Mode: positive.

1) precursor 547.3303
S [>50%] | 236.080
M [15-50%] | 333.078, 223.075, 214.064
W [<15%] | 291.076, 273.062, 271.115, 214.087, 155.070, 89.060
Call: Tentative composition C24H51O13+. Another ion of the same compound would help confirm this. Much of the strong signal is not assigned to this ion. Retention 3.3 min.

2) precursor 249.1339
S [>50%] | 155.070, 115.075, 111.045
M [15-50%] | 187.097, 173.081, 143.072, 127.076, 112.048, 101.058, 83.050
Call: Ranked ion formulas (unconfirmed): C11H21O6+, score 0.52; C12H17N4O2+, score 0.20. Top candidate: [M+H]+ of C11H20O6. If C11H21O6+: fragments: 187.097 C9H15O4+, 173.081 C8H13O4+, 155.070 C8H11O3+, 143.072 C7H11O3+, 127.076 C7H11O2+, 115.075 C6H11O2+, 111.045 C6H7O2+, 101.058 C5H9O2+, 83.050 C5H7O+. Retention 3.4 min.

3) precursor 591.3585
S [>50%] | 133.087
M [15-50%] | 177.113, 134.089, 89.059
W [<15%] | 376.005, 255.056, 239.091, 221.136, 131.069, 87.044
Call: Likely HO-PEG13-OH, OCCOCCOCCOCCOCCOCCOCCOCCOCCOCCOCCOCCOCCO (C26H54O14, [M+H]+). Likely class: Organooxygen compounds. Retention 3.4 min.
Peak formulas, by exact mass: m/z 87.044 C4H7O2+; m/z 89.059 C4H9O2+ from *CCOCCO; m/z 131.069 C6H11O3+; m/z 133.087 C6H13O3+ from *CCOCCOCCO; m/z 177.113 C8H17O4+ from *CCOCCOCCOCCO; m/z 221.136 C10H21O5+ from *CCOCCOCCOCCOCCO; m/z 239.091 C12H15O5+
Candidates for C26H54O14 [M+H]+, with the chance of each: HO-PEG13-OH, OCCOCCOCCOCCOCCOCCOCCOCCOCCOCCOCCOCCOCCO, p=83%; other, p=17%

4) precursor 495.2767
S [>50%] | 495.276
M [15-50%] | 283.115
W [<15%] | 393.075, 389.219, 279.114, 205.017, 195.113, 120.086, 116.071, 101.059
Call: Tentative composition C21H44NaO11+. Another ion of the same compound would help confirm this. Retention 3.4 min.

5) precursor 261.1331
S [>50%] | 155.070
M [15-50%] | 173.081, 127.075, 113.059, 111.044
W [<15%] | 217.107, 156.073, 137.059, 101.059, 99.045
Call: Ranked ion formulas (unconfirmed): C12H21O6+, score 0.63; C13H17N4O2+, score 0.13. Top candidate: [M+H]+ of C12H20O6. If C12H21O6+: fragment formulas: 217.107 C10H17O5+, 173.081 C8H13O4+, 155.070 C8H11O3+, 137.059 C8H9O2+, 127.075 C7H11O2+, 113.059 C6H9O2+, 111.044 C6H7O2+, 101.059 C5H9O2+, 99.045 C5H7O2+. Retention 3.4 min.

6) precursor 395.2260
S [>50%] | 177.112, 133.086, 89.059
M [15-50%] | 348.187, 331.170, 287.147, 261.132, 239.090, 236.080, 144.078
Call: Low-mass fragments fit 89.059 C4H9O2+. Commonly read as 89.059 (polyethylene glycol unit), though other structures fit. Retention 3.6 min.

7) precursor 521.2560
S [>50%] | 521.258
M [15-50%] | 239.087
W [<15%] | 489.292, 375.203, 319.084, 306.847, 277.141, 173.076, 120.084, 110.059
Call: Tentative composition C22H42NaO12+. Another ion of the same compound would help confirm this. Retention 3.7 min.

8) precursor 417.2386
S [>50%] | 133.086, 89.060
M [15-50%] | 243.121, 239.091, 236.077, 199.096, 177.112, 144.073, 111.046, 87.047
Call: Low-mass fragments fit 89.060 C4H9O2+. Commonly read as 89.060 (polyethylene glycol unit), though other structures fit. Retention 3.7 min.

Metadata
Mass spectrometer: maXis
Run type: blank
Method: C18 reversed phase, positive mode, LC-MS/MS, maXis Impact
Title: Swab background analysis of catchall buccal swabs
Keywords: Swab background
Accession: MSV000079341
